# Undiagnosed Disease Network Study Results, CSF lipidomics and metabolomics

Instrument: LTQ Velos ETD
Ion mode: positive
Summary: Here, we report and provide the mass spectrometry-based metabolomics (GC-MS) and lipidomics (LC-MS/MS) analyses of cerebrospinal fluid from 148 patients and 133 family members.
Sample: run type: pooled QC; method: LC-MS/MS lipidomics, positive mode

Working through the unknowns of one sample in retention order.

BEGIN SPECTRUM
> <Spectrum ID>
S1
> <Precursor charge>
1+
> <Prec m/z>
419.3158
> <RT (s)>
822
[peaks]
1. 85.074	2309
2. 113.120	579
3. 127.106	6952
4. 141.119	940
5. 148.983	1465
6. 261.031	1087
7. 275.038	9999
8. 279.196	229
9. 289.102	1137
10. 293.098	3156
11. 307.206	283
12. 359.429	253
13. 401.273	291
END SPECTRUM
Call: Tentative composition C26H43O4+. This scan alone may not settle the call. Much of the strong signal is not assigned to this ion.

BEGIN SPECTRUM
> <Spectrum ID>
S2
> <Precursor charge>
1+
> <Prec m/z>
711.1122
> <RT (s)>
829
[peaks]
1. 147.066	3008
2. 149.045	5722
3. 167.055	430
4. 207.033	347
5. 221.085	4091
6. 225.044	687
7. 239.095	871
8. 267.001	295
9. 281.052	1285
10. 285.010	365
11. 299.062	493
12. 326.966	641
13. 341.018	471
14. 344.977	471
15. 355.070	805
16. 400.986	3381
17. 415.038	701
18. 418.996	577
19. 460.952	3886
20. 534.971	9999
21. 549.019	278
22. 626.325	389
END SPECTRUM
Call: Likely siloxane background ion.

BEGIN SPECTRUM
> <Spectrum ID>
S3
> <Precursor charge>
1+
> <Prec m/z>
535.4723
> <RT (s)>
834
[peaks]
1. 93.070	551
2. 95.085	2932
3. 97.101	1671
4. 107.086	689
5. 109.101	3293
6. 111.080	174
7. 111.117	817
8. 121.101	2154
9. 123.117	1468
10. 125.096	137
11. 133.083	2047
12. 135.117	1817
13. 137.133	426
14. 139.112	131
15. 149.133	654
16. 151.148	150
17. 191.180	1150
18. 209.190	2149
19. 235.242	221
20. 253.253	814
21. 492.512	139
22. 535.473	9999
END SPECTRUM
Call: Tentative composition C34H63O4+.
Annotated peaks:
  93.070 = C7H9+
  95.085 = C7H11+
  97.101 = C7H13+
  107.086 = C8H11+
  109.101 = C8H13+
  111.080 = C7H11O+
  111.117 = C8H15+
  121.101 = C9H13+
  123.117 = C9H15+
  125.096 = C8H13O+
  135.117 = C10H15+
  137.133 = C10H17+
  149.133 = C11H17+
  151.148 = C11H19+
  191.180 = C14H23+
  209.190 = C14H25O+
  235.242 = C17H31+
  253.253 = C17H33O+
  535.473 = precursor

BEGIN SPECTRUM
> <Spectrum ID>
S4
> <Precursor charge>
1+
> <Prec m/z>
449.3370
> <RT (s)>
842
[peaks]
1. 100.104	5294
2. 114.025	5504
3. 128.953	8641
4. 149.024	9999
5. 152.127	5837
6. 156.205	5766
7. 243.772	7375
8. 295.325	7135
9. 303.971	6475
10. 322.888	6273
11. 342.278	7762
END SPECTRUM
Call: Tentative composition C26H45N2O4+. This scan alone may not settle the call.

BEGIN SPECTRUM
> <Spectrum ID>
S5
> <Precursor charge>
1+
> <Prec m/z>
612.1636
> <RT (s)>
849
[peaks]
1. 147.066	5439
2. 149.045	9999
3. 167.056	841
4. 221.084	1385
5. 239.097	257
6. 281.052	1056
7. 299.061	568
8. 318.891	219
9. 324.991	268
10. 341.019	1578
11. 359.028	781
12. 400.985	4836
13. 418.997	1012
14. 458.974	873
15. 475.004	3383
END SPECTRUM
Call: Likely siloxane background ion.

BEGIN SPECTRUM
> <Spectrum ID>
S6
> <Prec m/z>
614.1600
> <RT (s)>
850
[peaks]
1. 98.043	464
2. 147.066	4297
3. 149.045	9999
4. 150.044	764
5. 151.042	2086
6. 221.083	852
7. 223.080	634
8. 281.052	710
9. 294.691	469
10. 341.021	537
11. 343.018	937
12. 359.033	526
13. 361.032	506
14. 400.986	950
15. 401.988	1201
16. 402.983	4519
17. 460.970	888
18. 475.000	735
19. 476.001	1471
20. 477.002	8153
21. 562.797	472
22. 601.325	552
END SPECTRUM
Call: Likely siloxane background ion.

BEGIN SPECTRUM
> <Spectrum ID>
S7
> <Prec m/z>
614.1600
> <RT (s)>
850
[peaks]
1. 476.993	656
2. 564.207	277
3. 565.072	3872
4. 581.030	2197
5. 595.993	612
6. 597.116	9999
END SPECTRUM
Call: Likely siloxane background ion. This scan alone may not settle the call.

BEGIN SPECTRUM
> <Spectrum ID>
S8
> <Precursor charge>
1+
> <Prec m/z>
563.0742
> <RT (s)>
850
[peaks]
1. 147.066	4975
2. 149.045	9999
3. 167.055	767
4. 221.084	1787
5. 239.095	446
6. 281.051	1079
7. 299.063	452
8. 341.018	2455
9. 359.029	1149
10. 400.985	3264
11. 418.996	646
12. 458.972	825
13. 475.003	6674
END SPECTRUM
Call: Likely siloxane background ion.

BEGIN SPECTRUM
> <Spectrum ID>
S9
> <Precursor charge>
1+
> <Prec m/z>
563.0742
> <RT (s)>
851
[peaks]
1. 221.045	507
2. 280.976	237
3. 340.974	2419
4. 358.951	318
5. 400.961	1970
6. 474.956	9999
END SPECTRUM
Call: Likely inorganic or metal-containing ion.

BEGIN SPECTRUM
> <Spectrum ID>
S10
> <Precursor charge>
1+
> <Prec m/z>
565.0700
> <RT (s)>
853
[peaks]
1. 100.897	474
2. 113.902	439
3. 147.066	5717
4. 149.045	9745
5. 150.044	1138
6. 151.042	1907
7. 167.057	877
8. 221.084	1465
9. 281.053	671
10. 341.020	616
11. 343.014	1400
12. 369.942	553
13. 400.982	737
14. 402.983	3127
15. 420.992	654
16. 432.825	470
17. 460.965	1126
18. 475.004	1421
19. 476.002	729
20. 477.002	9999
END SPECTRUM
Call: Likely siloxane background ion.

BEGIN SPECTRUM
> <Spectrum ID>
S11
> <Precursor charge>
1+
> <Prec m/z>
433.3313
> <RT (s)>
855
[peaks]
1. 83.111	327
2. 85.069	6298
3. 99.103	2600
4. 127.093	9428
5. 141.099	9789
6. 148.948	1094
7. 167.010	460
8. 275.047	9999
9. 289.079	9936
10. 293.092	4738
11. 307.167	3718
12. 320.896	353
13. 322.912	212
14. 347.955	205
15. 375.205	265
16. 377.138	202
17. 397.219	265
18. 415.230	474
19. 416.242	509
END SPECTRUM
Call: Tentative composition C27H45O4+. This scan alone may not settle the call. Much of the strong signal is not assigned to this ion.

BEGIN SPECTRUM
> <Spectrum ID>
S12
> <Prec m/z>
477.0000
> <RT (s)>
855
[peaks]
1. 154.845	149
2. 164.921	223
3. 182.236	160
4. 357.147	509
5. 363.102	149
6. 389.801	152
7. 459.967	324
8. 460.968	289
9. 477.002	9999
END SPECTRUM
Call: Likely inorganic or metal-containing ion.

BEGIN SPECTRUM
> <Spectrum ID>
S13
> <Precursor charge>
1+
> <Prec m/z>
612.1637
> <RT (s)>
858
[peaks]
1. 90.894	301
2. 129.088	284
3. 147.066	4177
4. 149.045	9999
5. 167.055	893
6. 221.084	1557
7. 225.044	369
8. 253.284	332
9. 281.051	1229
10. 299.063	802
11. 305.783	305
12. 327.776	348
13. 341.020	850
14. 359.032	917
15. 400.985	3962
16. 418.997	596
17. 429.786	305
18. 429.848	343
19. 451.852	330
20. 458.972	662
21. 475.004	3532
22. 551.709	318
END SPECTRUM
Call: Likely siloxane background ion.

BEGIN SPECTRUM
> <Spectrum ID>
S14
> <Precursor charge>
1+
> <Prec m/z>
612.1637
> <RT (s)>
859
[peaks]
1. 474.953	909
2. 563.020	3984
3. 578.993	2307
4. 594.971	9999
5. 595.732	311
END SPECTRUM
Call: Likely siloxane background ion. This scan alone may not settle the call.

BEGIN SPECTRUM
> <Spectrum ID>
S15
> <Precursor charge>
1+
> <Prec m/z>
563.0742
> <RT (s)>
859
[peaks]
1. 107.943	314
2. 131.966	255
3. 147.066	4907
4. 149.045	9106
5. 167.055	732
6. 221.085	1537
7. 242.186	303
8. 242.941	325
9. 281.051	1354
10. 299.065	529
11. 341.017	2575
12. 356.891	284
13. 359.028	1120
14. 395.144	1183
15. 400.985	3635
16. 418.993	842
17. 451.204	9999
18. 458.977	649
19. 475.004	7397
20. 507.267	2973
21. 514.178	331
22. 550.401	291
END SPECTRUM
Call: Likely siloxane background ion.
